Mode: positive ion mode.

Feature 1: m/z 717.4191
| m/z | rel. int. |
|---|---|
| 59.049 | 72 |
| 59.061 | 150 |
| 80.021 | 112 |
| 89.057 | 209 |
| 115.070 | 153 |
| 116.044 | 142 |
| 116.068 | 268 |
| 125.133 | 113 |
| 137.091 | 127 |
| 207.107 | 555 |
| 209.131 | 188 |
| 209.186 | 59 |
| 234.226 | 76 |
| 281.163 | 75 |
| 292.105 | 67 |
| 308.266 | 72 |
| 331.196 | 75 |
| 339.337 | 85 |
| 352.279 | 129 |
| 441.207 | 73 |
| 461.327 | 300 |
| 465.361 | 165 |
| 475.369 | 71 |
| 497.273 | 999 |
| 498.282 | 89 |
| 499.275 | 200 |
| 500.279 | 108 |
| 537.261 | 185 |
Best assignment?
Low-mass fragments fit 125.133 C9H17+, 59.061 C2H7N2+, 59.049 C3H7O+. RT 208 s.

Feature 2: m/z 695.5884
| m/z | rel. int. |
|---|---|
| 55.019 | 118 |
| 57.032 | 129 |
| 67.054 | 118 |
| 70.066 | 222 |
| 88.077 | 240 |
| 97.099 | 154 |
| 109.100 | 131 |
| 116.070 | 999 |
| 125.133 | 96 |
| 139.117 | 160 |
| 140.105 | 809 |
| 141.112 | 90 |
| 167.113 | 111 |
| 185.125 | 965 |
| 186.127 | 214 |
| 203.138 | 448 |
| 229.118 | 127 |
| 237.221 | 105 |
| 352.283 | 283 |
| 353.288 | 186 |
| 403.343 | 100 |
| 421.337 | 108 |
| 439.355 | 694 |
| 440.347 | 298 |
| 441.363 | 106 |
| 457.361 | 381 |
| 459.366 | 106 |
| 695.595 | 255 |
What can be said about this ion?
Low-mass fragments fit 125.133 C9H17+, 116.070 C5H10NO2+, 70.066 C4H8N+, 57.032 C3H5O+, 55.019 C3H3O+. RT 238 s.

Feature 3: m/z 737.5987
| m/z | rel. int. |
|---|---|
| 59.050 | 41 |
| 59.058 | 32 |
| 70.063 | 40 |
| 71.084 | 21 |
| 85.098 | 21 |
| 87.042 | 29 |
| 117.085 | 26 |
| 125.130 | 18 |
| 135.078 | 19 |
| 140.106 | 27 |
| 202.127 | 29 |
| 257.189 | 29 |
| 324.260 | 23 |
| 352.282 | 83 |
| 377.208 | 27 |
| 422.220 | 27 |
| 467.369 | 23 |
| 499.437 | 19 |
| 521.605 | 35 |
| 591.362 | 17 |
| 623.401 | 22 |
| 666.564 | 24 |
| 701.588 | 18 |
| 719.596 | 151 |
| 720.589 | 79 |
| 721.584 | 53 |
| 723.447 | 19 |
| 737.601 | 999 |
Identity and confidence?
Low-mass fragments fit 71.084 C5H11+, 59.050 C3H7O+. RT 201 s.

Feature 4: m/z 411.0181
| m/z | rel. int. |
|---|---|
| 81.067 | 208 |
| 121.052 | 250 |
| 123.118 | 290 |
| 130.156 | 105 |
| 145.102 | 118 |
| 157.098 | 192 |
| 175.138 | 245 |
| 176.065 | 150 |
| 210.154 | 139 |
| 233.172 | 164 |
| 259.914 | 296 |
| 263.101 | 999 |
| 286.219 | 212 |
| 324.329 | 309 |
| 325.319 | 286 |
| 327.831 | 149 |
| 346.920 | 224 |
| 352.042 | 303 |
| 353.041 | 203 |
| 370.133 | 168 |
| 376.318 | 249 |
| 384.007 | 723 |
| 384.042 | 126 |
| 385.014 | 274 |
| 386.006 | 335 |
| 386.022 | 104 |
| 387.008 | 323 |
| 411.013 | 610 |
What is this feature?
Neutral losses: HCN to 384.007. Low-mass fragments fit 123.118 C9H15+. RT 167 s.

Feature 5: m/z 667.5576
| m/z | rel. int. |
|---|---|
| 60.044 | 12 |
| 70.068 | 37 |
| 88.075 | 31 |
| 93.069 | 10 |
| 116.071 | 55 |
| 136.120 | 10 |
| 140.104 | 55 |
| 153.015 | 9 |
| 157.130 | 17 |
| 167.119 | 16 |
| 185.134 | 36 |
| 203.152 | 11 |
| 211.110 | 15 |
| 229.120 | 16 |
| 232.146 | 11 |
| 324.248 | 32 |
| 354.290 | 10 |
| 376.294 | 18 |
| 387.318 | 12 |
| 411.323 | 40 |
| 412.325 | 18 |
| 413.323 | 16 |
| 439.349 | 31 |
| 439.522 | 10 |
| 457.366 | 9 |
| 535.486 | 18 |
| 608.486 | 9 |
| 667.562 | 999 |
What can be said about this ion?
Neutral losses: C3H9N to 608.486. Low-mass fragments fit 116.071 C5H10NO2+, 88.075 C4H10NO+, 60.044 C2H6NO+. RT 189 s.

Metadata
Species: Antarctic bacteria
Mass spectrometer: Agilent QTOF
Medium: SCA
Treatment: untreated control
Data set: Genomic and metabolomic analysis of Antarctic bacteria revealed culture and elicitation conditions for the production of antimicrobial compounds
Keywords: Metabolome, Antarctic, Bacteria
MassIVE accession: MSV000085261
